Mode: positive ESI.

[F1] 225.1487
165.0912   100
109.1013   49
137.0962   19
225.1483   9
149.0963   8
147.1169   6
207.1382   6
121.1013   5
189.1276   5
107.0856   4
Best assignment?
Likely formula C13H20O3 ([M+H]+, ion C13H21O3+). Observed at 420 s.
Assigned peaks: 107.0856 C8H11+; 109.1013 C8H13+; 121.1013 C9H13+; 137.0962 C9H13O+; 147.1169 C11H15+; 149.0963 C10H13O+; 165.0912 C10H13O2+; 189.1276 C13H17O+; 207.1382 C13H19O2+; 225.1483 C13H21O3+ (precursor)

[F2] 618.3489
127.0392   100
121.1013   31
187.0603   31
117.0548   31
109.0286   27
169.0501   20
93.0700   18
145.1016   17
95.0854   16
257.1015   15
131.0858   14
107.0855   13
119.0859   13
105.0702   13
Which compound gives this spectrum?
Best ion formula, uncertain: C30H52NO12+. Observed at 591 s.
Assigned peaks: 93.0700 C7H9+; 95.0854 C7H11+; 105.0702 C8H9+; 107.0855 C8H11+; 109.0286 C6H5O2+; 117.0548 C5H9O3+; 119.0859 C9H11+; 121.1013 C9H13+; 127.0392 C6H7O3+; 131.0858 C10H11+; 145.1016 C11H13+; 169.0501 C8H9O4+; 187.0603 C8H11O5+; 257.1015 C12H17O6+

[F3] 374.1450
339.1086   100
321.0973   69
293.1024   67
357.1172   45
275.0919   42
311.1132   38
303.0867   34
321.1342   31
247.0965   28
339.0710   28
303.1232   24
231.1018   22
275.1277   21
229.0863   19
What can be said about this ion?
Precursor loses H2O + NH3 to 339.1086. Candidate ion formulas, none certain: C16H24NO9+ (68% of fragment height). The first would be C16H20O9 as [M+NH4]+. Under C16H24NO9+: fragment formulas: 339.1086 C16H19O8+, 321.0973 C16H17O7+, 311.1132 C15H19O7+, 303.0867 C16H15O6+, 293.1024 C15H17O6+, 275.0919 C15H15O5+, 247.0965 C14H15O4+, 231.1018 C14H15O3+, 229.0863 C14H13O3+. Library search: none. Observed at 143 s.

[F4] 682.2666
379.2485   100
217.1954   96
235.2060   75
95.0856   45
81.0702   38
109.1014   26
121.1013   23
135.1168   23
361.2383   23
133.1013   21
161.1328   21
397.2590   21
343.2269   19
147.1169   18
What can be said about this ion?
Small ions: 161.1328 C12H17+, 147.1169 C11H15+, 135.1168 C10H15+, 133.1013 C10H13+, 121.1013 C9H13+, 109.1014 C8H13+, 95.0856 C7H11+, 81.0702 C6H9+. Candidate ion formulas, none certain: C27H44N3O17+ (100% of fragment height). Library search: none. Observed at 563 s.

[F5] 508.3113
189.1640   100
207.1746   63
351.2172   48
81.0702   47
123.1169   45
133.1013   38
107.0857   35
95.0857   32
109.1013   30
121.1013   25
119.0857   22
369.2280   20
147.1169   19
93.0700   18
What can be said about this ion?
Candidate ion formulas, none certain: C24H46NO10+ (89% of fragment height). The first would be C24H42O10 as [M+NH4]+. Under C24H46NO10+: fragment formulas: 207.1746 C14H23O+, 189.1640 C14H21+, 147.1169 C11H15+, 133.1013 C10H13+, 123.1169 C9H15+, 121.1013 C9H13+, 119.0857 C9H11+, 109.1013 C8H13+, 107.0857 C8H11+, 95.0857 C7H11+, 93.0700 C7H9+, 81.0702 C6H9+. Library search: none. Observed at 528 s.

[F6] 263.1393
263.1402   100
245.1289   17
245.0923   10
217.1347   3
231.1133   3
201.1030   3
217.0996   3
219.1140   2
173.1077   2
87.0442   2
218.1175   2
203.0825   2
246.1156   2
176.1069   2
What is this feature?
Best ion formula, uncertain: C14H19N2O3+. Observed at 132 s.
Assigned peaks: 87.0442 C4H7O2+; 173.1077 C11H13N2+; 176.1069 C11H14NO+; 201.1030 C12H13N2O+; 203.0825 C11H11N2O2+; 217.1347 C13H17N2O+; 218.1175 C13H16NO2+; 219.1140 C12H15N2O2+; 231.1133 C13H15N2O2+; 245.1289 C14H17N2O2+; 263.1402 C14H19N2O3+ (precursor)

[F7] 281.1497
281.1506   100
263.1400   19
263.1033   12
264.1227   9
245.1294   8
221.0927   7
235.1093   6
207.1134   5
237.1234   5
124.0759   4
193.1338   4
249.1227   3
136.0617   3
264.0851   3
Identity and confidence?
The ion is C14H21N2O4+. A better scan would help confirm this. Observed at 127 s.
Assigned peaks: 124.0759 C7H10NO+; 193.1338 C11H17N2O+; 207.1134 C11H15N2O2+; 221.0927 C11H13N2O3+; 237.1234 C12H17N2O3+; 245.1294 C14H17N2O2+; 249.1227 C13H17N2O3+; 263.1400 C14H19N2O3+; 264.1227 C14H18NO4+; 281.1506 C14H21N2O4+ (precursor)

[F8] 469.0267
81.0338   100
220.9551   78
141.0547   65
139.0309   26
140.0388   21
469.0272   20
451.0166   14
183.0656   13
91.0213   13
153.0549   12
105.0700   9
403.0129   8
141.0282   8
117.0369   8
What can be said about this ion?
Precursor loses H2O to 451.0166. Small ions: 153.0549 C8H9O3+, 141.0547 C7H9O3+, 105.0700 C8H9+, 81.0338 C5H5O+. No confident formula. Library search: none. Observed at 365 s.

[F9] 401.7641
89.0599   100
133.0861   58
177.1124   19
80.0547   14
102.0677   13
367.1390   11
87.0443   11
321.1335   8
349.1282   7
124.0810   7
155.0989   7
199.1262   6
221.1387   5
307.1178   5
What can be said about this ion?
Small ions: 133.0861 C6H13O3+, 89.0599 C4H9O2+, 87.0443 C4H7O2+. No confident formula. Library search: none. Observed at 294 s.

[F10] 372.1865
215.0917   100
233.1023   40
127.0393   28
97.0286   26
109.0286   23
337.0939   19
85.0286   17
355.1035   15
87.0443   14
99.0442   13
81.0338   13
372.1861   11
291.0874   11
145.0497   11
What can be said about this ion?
Likely formula C14H26O10 ([M+NH4]+, ion C14H30NO10+). Much of the strong signal is not assigned to this ion. Observed at 105 s.

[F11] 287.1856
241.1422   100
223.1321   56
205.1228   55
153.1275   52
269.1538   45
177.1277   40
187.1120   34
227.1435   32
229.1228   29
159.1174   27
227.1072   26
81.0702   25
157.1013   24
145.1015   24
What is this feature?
Likely formula C15H26O5 ([M+H]+, ion C15H27O5+). Observed at 565 s.
Assigned peaks: 81.0702 C6H9+; 145.1015 C11H13+; 153.1275 C10H17O+; 157.1013 C12H13+; 159.1174 C12H15+; 177.1277 C12H17O+; 187.1120 C13H15O+; 205.1228 C13H17O2+

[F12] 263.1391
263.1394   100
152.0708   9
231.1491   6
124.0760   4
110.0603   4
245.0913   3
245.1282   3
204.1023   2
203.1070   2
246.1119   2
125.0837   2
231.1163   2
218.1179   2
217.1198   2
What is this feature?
The ion is C14H19N2O3+. A better scan would help confirm this. Observed at 270 s.
Assigned peaks: 110.0603 C6H8NO+; 124.0760 C7H10NO+; 152.0708 C8H10NO2+; 203.1070 C13H15O2+; 204.1023 C12H14NO2+; 218.1179 C13H16NO2+; 245.1282 C14H17N2O2+; 246.1119 C14H16NO3+; 263.1394 C14H19N2O3+ (precursor)

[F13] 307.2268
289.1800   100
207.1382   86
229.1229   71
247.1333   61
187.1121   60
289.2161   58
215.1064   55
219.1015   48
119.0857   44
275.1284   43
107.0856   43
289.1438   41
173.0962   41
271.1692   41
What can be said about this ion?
The ion is C19H31O3+. Observed at 528 s.
Candidates for C19H30O3 [M+H]+, with the chance of each: 0.32 Oxandrolone, CC12COC(=O)CC1CCC1C2CCC2(C)C1CCC2(C)O; 0.04 16-alpha-hydroxyandrosterone, CC12CCC3C(CCC4CC(O)CCC43C)C1CC(O)C2=O; 0.64 other
Assigned peaks: 107.0856 C8H11+; 119.0857 C9H11+; 207.1382 C13H19O2+; 289.2161 C19H29O2+

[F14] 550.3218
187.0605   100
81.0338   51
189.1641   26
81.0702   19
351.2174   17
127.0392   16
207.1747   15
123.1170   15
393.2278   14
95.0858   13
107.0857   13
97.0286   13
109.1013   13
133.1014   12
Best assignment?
Small ions: 133.1014 C10H13+, 127.0392 C6H7O3+, 123.1170 C9H15+, 109.1013 C8H13+, 107.0857 C8H11+, 97.0286 C5H5O2+, 95.0858 C7H11+, 81.0702 C6H9+, 81.0338 C5H5O+. No confident formula. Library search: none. Observed at 575 s.

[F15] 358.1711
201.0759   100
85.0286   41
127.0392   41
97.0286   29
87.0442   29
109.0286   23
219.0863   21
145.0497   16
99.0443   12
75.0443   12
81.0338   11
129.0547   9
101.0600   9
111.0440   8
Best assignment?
Likely formula C13H24O10 ([M+NH4]+, ion C13H28NO10+). Class: Organooxygen compounds. A better scan would help confirm this. Observed at 57 s.
Assigned peaks: 75.0443 C3H7O2+; 81.0338 C5H5O+; 85.0286 C4H5O2+; 87.0442 C4H7O2+; 97.0286 C5H5O2+; 99.0443 C5H7O2+; 101.0600 C5H9O2+; 109.0286 C6H5O2+; 111.0440 C6H7O2+; 127.0392 C6H7O3+; 129.0547 C6H9O3+; 145.0497 C6H9O4+

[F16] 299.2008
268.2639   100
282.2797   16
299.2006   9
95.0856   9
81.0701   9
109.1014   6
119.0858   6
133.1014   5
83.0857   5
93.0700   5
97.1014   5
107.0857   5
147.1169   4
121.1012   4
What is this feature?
The ion is C20H27O2+. Much of the strong signal is not assigned to this ion. Observed at 552 s.

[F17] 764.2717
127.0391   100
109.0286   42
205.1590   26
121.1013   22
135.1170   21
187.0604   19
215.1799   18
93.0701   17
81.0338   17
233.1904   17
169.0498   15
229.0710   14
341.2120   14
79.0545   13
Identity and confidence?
Small ions: 169.0498 C8H9O4+, 135.1170 C10H15+, 127.0391 C6H7O3+, 121.1013 C9H13+, 109.0286 C6H5O2+, 93.0701 C7H9+, 81.0338 C5H5O+, 79.0545 C6H7+. No confident formula. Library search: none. Observed at 579 s.

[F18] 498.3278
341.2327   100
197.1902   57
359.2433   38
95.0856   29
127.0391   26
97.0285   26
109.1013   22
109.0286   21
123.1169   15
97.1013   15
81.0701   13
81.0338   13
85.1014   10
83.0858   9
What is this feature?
Best ion formula, uncertain: C23H48NO10+. This spectrum alone may not be enough to confirm it. Observed at 561 s.
Assigned peaks: 81.0338 C5H5O+; 81.0701 C6H9+; 83.0858 C6H11+; 85.1014 C6H13+; 95.0856 C7H11+; 97.0285 C5H5O2+; 97.1013 C7H13+; 109.0286 C6H5O2+; 109.1013 C8H13+; 123.1169 C9H15+; 127.0391 C6H7O3+; 197.1902 C13H25O+

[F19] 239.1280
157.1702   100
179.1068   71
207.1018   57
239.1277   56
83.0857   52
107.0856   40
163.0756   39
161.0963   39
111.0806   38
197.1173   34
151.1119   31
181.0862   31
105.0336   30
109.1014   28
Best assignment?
Likely formula C13H18O4 ([M+H]+, ion C13H19O4+). Observed at 442 s.
Assigned peaks: 83.0857 C6H11+; 105.0336 C7H5O+; 107.0856 C8H11+; 109.1014 C8H13+; 111.0806 C7H11O+; 151.1119 C10H15O+; 161.0963 C11H13O+; 163.0756 C10H11O2+; 179.1068 C11H15O2+; 181.0862 C10H13O3+; 197.1173 C11H17O3+; 207.1018 C12H15O3+; 239.1277 C13H19O4+ (precursor)

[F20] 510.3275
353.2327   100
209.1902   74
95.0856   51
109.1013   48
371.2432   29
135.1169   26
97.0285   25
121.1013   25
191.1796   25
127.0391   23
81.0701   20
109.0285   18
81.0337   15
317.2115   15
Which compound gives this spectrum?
Small ions: 135.1169 C10H15+, 127.0391 C6H7O3+, 121.1013 C9H13+, 109.1013 C8H13+, 109.0285 C6H5O2+, 97.0285 C5H5O2+, 95.0856 C7H11+, 81.0701 C6H9+, 81.0337 C5H5O+. No confident formula. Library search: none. Observed at 558 s.

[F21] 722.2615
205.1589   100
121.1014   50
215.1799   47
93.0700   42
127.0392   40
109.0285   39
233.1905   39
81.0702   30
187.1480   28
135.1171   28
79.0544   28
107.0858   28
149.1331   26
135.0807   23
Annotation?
Small ions: 149.1331 C11H17+, 135.1171 C10H15+, 135.0807 C9H11O+, 127.0392 C6H7O3+, 121.1014 C9H13+, 109.0285 C6H5O2+, 107.0858 C8H11+, 93.0700 C7H9+, 81.0702 C6H9+, 79.0544 C6H7+. Candidate ion formulas, none certain: C29H44N3O18+ (100% of fragment height). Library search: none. Observed at 558 s.

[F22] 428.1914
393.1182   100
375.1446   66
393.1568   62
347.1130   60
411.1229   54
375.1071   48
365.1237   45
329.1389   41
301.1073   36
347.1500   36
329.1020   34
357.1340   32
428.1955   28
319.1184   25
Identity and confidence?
Likely formula C20H26O9 ([M+NH4]+, ion C20H30NO9+). Observed at 214 s.
Assigned peaks: 301.1073 C17H17O5+; 319.1184 C17H19O6+; 329.1020 C18H17O6+; 329.1389 C19H21O5+; 347.1130 C18H19O7+; 347.1500 C19H23O6+; 357.1340 C20H21O6+; 365.1237 C18H21O8+; 375.1446 C20H23O7+; 428.1955 C20H30NO9+ (precursor)

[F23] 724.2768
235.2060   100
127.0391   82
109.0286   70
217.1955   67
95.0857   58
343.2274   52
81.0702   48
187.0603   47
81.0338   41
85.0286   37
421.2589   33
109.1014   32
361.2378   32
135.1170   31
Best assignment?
Small ions: 135.1170 C10H15+, 127.0391 C6H7O3+, 109.1014 C8H13+, 109.0286 C6H5O2+, 95.0857 C7H11+, 85.0286 C4H5O2+, 81.0702 C6H9+, 81.0338 C5H5O+. Candidate ion formulas, none certain: C29H46N3O18+ (100% of fragment height); C41H42NO11+ (100% of fragment height). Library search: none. Observed at 572 s.

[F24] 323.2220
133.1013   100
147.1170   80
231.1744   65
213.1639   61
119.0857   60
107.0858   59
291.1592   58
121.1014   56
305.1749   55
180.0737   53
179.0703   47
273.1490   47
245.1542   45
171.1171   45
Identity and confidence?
Tentatively the lipid MG 16:4 (C19H30O4, [M+H]+). Observed at 540 s.
Assigned peaks: 107.0858 C8H11+; 119.0857 C9H11+; 121.1014 C9H13+; 133.1013 C10H13+; 147.1170 C11H15+; 171.1171 C13H15+; 179.0703 C10H11O3+; 213.1639 C16H21+; 231.1744 C16H23O+; 245.1542 C16H21O2+

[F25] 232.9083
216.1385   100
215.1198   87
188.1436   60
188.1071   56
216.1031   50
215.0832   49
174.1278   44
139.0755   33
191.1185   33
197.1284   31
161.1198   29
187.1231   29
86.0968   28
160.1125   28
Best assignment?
No confident formula. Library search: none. Observed at 39 s.

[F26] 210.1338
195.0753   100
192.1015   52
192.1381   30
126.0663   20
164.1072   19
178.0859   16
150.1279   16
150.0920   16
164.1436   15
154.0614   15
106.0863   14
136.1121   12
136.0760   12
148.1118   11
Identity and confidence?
The ion is C8H20NO5+. This ion alone may not settle the call. Observed at 39 s.

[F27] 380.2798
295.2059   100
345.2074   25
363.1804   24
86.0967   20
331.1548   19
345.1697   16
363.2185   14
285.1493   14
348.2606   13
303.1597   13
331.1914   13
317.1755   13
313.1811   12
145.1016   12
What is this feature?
Small ions: 145.1016 C11H13+, 86.0967 C5H12N+. Candidate ion formulas, none certain: C22H38NO4+ (34% of fragment height). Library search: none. Observed at 551 s.

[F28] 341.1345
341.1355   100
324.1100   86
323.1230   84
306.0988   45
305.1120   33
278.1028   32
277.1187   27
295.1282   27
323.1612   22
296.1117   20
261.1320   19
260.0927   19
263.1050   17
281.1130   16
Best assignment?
The ion is C15H21N2O7+. Observed at 126 s.

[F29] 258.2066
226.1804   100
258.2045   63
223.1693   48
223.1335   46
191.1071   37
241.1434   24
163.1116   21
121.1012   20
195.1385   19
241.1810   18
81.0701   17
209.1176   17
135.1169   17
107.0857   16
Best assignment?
Precursor loses NH3 to 241.1810, CH4O to 226.1804, H2O + NH3 to 223.1693. Small ions: 81.0701 C6H9+. No confident formula. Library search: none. Observed at 515 s.

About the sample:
Source given for the study: Ocean Environmental Samples
Instrument: Q Exactive
Sample metadata: method: Q Exactive LC-MS
Project: 220420 PlumesBlooms EnvMetabOrbi
